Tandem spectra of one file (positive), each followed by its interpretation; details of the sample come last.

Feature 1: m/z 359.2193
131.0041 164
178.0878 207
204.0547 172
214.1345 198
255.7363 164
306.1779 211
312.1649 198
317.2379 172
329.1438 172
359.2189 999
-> Best ion formula, uncertain: C20H32NaO4+. Another ion of the same compound would help confirm this. tR 429 s.

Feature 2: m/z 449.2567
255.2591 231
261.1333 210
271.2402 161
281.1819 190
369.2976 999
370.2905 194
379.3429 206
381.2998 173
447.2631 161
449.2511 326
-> Ion formula C20H42NaO7S+; adduct and structure open. A better scan would help confirm this. Some main peaks are unassigned, so the spectrum may be mixed. tR 434 s.

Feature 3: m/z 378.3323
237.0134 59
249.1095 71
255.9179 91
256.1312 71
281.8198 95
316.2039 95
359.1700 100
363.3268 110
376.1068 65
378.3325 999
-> Best ion formula, uncertain: C22H45NNaO2+. Another ion of the same compound would help confirm this. tR 438 s.

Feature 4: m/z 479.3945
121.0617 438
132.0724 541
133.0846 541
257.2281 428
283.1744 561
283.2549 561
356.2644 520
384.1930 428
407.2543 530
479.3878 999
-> Best ion formula, uncertain: C26H55O7+. Some main peaks are unassigned, so the spectrum may be mixed. tR 452 s.

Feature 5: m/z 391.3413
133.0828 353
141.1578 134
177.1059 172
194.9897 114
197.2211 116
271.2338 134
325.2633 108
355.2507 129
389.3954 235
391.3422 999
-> Best ion formula, uncertain: C22H47O5+. A better scan would help confirm this. Some main peaks are unassigned, so the spectrum may be mixed. tR 453 s.

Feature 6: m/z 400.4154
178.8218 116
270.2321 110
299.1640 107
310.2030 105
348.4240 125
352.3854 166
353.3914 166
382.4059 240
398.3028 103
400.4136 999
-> Best ion formula, uncertain: C25H54NO2+. tR 465 s.

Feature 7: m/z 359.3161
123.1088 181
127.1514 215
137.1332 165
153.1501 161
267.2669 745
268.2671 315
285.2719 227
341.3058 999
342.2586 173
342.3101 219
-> Likely the lipid MG 18:0 (C21H42O4, [M+H]+). Some main peaks are unassigned, so the spectrum may be mixed. tR 481 s.

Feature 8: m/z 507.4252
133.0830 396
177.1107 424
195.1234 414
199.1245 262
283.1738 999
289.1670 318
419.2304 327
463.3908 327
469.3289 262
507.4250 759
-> Best ion formula, uncertain: C28H59O7+. Some main peaks are unassigned, so the spectrum may be mixed. tR 491 s.

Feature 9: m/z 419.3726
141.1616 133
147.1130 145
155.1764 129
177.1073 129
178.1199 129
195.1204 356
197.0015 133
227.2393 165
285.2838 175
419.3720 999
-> Best ion formula, uncertain: C24H51O5+. A better scan would help confirm this. Some main peaks are unassigned, so the spectrum may be mixed. tR 494 s.

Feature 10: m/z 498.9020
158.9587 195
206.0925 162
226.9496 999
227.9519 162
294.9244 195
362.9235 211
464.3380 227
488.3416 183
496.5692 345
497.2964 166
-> Reads as inorganic or metal-containing ion. A better scan would help confirm this. Estimated probability 0.55. tR 608 s.

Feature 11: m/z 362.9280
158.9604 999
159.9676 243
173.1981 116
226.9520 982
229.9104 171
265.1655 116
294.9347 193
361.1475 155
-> Reads as inorganic or metal-containing ion. Estimated probability 0.80. tR 608 s.

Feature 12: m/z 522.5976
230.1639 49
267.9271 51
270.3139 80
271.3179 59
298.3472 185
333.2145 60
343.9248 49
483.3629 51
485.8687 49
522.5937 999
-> Best ion formula, uncertain: C36H76N+. tR 609 s.

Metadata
Species named by the depositors: Homo sapiens
Mass spectrometer: maXis
Project: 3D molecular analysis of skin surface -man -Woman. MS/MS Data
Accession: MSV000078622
